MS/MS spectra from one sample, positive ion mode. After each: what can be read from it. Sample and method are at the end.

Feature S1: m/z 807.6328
624.569;10000 / 748.562;4106 (C42H80NNaO6P+ (loss of C3H9N)) / 146.982;1034 (C2H5NaO4P+) / 807.636;402 (precursor) / 584.578;246 / 602.589;232
A weak lead: SM 40:2;O2, C45H89N2O6P, [M+Na]+. Estimated probability 0.51. Elutes at 1334 s.

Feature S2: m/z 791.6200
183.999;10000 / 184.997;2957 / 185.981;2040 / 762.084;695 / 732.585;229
Tentative composition C47H84NO8+. What was isolated is the M+1 isotope of that ion. Elutes at 1325 s.

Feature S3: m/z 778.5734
392.235;10000 (C22H35NO3P+) / 387.227;3325 / 760.493;1302 / 637.503;314 / 653.526;310 / 294.283;283 / 654.534;273 / 743.464;238 / 734.466;233 / 420.245;225
Tentative composition C45H81NO7P+. A better scan would help confirm this. Estimated probability 0.71. Elutes at 1341 s.

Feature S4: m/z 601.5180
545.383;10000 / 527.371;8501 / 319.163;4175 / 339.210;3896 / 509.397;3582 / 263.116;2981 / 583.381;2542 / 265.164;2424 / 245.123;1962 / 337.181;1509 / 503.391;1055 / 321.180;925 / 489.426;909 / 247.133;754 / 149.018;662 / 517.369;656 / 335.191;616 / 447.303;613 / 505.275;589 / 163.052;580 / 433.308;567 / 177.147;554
Tentative composition C39H69O4+. A better scan would help confirm this. Much of the strong signal is not assigned to this ion. Elutes at 1345 s.

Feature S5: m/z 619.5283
619.530;10000 (precursor) / 545.494;5713 (C36H65O3+ (loss of C3H6O2)) / 527.483;5684 (C36H63O2+ (loss of C3H8O3)) / 601.520;4314 (C39H69O4+ (loss of H2O)) / 95.085;1998 (C7H11+) / 109.101;1636 (C8H13+) / 97.101;1329 (C7H13+) / 121.101;1244 (C9H13+) / 123.117;1131 (C9H15+) / 135.117;1102 (C10H15+) / 149.133;954 (C11H17+) / 263.237;905 (C18H31O+) / 509.472;885 (C36H61O+ (loss of C3H10O4)) / 337.274;779 (C21H37O3+) / 111.117;724 (C8H15+) / 137.133;706 (C10H17+) / 339.290;698 (C21H39O3+) / 133.101;663 (C10H13+) / 147.117;644 (C11H15+) / 163.148;636 (C12H19+) / 161.133;616 (C12H17+) / 175.148;584 (C13H19+)
Ion C39H71O5+, likely [M+H]+ of C39H70O5; structure open. Estimated probability 0.85. Elutes at 1345 s.

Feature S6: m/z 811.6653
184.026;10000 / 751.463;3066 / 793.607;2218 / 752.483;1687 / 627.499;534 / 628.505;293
Tentative composition C47H92N2O6P+. A better scan would help confirm this. Elutes at 1328 s.

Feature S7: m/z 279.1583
149.023;10000 (C8H5O3+ (loss of C8H18O)) / 184.073;866 / 166.062;617
[M+H]+ of C16H22O4; a weak lead is Dibutyl phthalate, CCCCOC(=O)c1ccccc1C(=O)OCCCC or something close to it. Estimated probability 0.51. Elutes at 1340 s.
Ranked candidates for C16H22O4 [M+H]+: Dibutyl phthalate, CCCCOC(=O)c1ccccc1C(=O)OCCCC (0.51); Diisobutyl phthalate, CC(C)COC(=O)c1ccccc1C(=O)OCC(C)C (0.07); MEHP, CCCCC(CC)COC(=O)c1ccccc1C(=O)O (0.05); something else (0.37)

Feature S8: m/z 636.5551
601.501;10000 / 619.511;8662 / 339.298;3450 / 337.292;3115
Reads as inorganic or metal-containing ion. Estimated probability 0.80. Elutes at 1342 s.

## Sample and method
Sample origin: Homo sapiens
MS platform: LTQ Velos ETD
Run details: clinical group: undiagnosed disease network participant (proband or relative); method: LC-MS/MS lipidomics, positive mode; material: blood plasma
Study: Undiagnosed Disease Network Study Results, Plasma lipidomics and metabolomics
